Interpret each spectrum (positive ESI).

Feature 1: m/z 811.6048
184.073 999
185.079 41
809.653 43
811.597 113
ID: Likely the lipid PC 38:4 (C46H84NO8P, [M+H]+). What was isolated is the M+1 isotope of that ion. (p = 0.75). Retention time: 376 s.

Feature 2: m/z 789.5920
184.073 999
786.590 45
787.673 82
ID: C46H82N2O6P+; most likely C46H81N2O6P as [M+H]+. No structure assigned. (p = 0.86). Retention time: 386 s.
Annotated peaks: m/z 184.073 C5H15NO4P+

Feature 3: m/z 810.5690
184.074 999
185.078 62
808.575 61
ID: Best ion formula, uncertain: C45H81NO9P+. (p = 0.58). Retention time: 397 s.

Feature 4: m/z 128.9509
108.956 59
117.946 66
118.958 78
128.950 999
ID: Best ion formula, uncertain: C2H3Cl2O2+. Retention time: 457 s.

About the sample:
Source: Homo sapiens
Acquired on: maXis
Preparation in this study: Blood plasma untargeted LC-MS/MS on a maXis qTOF, positive mode.
Study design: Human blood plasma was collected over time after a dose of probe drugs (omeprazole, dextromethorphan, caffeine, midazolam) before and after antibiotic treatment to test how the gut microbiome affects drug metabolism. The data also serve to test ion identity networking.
Time: 000 min after dosing
Clinical group: before antibiotics
Method: LC-MS/MS positive mode maXis
Treatment: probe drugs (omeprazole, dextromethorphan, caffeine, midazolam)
Material: blood plasma
Dataset: INN - Drug Metabolism Blood
